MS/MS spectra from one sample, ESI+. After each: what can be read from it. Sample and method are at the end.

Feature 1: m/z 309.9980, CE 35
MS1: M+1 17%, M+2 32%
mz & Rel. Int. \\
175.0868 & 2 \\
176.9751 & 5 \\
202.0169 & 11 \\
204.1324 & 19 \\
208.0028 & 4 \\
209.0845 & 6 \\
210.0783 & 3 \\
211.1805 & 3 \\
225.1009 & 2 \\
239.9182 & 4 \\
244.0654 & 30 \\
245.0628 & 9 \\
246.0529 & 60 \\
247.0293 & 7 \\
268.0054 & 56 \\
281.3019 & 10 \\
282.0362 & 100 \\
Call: Likely inorganic or metal-containing ion. A better scan would help confirm this. Estimated probability 0.78. Elutes at 326 s.

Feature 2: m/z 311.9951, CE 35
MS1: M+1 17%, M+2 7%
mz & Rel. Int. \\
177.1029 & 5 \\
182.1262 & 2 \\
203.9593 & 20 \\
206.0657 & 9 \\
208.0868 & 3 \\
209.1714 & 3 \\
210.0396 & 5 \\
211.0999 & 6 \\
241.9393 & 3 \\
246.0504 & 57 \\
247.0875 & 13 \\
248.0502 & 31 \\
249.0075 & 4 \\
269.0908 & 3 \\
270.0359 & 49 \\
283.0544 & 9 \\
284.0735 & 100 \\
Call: Likely inorganic or metal-containing ion. A better scan would help confirm this. Estimated probability 0.78. Elutes at 328 s.

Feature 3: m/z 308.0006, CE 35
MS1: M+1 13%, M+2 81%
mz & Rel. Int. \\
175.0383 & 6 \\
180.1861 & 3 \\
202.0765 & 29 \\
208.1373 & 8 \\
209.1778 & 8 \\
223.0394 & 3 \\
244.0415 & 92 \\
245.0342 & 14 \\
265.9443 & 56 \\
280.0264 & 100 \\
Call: Likely inorganic or metal-containing ion. A better scan would help confirm this. Estimated probability 0.78. Elutes at 328 s.

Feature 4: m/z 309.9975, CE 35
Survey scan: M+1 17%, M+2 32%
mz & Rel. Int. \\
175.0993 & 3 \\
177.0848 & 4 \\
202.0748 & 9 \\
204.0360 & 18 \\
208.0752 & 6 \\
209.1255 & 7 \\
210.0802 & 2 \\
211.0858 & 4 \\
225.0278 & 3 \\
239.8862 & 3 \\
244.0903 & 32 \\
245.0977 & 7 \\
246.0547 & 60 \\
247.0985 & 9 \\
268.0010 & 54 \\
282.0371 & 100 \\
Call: Likely inorganic or metal-containing ion. A better scan would help confirm this. Estimated probability 0.78. Elutes at 328 s.

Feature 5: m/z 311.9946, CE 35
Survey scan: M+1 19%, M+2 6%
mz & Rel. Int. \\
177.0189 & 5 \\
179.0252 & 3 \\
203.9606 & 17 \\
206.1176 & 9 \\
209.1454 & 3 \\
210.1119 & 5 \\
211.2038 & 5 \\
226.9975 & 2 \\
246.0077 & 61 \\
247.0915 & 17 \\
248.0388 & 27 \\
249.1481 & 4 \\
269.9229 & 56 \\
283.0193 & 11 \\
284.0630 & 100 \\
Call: Likely inorganic or metal-containing ion. A better scan would help confirm this. Estimated probability 0.78. Elutes at 329 s.

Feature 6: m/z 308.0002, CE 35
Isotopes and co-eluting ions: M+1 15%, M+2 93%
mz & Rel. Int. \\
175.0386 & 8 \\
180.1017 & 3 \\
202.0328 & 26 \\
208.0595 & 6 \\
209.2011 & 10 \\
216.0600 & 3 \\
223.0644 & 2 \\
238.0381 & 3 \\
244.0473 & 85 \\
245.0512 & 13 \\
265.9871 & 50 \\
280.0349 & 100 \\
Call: Likely inorganic or metal-containing ion. A better scan would help confirm this. Estimated probability 0.78. Elutes at 330 s.

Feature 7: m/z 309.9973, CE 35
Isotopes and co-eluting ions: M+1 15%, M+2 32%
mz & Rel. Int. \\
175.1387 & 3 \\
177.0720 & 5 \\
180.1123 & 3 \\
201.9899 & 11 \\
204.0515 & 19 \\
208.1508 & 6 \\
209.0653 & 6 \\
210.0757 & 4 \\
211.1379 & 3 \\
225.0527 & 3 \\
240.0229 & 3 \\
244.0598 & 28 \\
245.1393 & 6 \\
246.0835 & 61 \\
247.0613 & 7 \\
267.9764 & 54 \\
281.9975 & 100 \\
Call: Likely inorganic or metal-containing ion. A better scan would help confirm this. Estimated probability 0.78. Elutes at 330 s.

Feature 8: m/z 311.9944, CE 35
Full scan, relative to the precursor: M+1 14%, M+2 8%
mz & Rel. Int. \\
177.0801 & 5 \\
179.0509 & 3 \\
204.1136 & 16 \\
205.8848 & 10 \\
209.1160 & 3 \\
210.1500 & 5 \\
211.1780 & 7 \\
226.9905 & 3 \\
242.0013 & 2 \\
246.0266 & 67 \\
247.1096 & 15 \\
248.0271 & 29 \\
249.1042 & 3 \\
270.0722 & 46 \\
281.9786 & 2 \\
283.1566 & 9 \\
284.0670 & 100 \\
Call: Likely metal adduct ion. A better scan would help confirm this. Estimated probability 0.69. Elutes at 330 s.

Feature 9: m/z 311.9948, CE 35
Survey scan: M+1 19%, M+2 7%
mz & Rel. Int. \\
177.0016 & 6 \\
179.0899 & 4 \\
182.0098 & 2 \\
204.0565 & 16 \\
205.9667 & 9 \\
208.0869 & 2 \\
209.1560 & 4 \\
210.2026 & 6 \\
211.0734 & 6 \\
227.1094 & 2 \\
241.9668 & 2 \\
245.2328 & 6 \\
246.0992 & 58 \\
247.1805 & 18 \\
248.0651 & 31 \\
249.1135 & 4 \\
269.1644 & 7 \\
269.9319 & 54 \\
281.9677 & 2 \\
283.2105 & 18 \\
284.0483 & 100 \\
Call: Likely inorganic or metal-containing ion. A better scan would help confirm this. Estimated probability 0.78. Elutes at 332 s.

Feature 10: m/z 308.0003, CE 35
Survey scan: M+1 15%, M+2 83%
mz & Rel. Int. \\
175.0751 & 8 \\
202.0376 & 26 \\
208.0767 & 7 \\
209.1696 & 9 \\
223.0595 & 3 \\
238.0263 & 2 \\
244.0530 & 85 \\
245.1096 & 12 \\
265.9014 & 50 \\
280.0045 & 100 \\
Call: Likely inorganic or metal-containing ion. A better scan would help confirm this. Estimated probability 0.78. Elutes at 333 s.

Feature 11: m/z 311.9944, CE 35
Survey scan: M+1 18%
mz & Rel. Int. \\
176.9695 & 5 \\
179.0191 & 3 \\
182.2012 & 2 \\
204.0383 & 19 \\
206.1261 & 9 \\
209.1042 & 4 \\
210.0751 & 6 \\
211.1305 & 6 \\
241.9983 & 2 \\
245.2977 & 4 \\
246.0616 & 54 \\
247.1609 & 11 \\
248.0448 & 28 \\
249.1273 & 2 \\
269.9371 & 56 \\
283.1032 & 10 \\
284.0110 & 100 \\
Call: Likely metal adduct ion. A better scan would help confirm this. Estimated probability 0.69. Elutes at 334 s.

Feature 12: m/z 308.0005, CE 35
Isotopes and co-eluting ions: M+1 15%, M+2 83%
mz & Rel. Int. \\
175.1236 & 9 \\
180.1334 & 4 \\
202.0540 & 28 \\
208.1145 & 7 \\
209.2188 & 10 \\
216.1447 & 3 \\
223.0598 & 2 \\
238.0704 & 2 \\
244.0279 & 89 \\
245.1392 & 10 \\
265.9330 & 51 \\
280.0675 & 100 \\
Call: Likely inorganic or metal-containing ion. A better scan would help confirm this. Estimated probability 0.78. Elutes at 334 s.

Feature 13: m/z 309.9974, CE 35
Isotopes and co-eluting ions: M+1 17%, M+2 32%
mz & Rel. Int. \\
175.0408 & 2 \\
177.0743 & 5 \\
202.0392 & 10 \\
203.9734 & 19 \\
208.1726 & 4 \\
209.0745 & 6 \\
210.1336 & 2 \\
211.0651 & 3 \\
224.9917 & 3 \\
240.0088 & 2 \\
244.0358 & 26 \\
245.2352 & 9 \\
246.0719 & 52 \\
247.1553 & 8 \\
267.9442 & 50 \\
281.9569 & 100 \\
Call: Likely inorganic or metal-containing ion. A better scan would help confirm this. Estimated probability 0.78. Elutes at 335 s.

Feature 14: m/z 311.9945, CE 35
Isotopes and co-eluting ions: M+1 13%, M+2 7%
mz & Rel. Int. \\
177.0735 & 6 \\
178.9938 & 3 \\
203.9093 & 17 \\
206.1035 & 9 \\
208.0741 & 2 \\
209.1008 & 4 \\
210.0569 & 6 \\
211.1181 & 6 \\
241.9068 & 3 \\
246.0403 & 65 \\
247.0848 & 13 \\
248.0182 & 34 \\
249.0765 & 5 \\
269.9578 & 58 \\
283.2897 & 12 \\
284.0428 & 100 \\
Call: Likely metal adduct ion. A better scan would help confirm this. Estimated probability 0.69. Elutes at 335 s.

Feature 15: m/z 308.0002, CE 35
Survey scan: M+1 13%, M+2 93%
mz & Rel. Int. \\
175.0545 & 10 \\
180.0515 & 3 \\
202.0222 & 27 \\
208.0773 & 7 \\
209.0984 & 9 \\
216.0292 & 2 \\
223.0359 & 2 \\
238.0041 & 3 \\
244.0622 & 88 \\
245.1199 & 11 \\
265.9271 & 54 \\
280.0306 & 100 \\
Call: Likely inorganic or metal-containing ion. A better scan would help confirm this. Estimated probability 0.78. Elutes at 336 s.

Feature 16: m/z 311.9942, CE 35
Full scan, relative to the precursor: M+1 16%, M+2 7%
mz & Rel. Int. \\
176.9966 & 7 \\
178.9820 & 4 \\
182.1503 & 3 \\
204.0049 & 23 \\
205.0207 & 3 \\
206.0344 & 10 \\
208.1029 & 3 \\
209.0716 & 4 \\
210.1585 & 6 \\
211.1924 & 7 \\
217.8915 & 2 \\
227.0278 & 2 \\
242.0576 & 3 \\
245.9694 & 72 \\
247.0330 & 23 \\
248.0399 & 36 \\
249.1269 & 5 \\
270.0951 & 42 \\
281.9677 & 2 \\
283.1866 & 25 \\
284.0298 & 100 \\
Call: Likely metal adduct ion. A better scan would help confirm this. Estimated probability 0.69. Elutes at 337 s.

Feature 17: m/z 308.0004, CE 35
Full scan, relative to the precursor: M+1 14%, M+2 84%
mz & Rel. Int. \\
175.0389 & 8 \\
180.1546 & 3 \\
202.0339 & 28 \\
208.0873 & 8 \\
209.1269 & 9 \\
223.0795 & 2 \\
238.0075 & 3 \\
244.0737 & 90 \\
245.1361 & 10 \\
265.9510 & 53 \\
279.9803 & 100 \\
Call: Likely inorganic or metal-containing ion. A better scan would help confirm this. Estimated probability 0.78. Elutes at 338 s.

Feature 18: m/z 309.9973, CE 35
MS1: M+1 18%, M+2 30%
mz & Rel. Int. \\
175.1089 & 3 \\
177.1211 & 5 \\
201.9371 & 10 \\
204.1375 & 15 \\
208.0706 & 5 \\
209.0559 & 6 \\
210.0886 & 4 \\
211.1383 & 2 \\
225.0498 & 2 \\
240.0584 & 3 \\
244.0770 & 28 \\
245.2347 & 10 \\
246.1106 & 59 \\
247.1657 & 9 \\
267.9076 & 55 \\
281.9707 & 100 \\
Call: Likely inorganic or metal-containing ion. A better scan would help confirm this. Estimated probability 0.78. Elutes at 338 s.

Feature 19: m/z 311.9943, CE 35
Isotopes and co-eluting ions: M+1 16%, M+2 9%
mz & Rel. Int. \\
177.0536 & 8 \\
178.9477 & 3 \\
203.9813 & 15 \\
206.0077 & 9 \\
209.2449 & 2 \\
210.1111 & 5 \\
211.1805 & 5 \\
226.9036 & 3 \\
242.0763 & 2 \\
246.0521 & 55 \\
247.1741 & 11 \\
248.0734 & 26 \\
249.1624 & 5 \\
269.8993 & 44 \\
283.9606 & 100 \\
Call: Likely metal adduct ion. A better scan would help confirm this. Estimated probability 0.69. Elutes at 338 s.

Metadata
Species named by the depositors: Brassica oleracea var. capitata
Mass spectrometer: LTQ-FT (Thermo Fisher Scientific)
Run details: tissue: leaf; organism: Brassica oleracea var. capitata; cultivar: Satsuki Jouou
Dataset: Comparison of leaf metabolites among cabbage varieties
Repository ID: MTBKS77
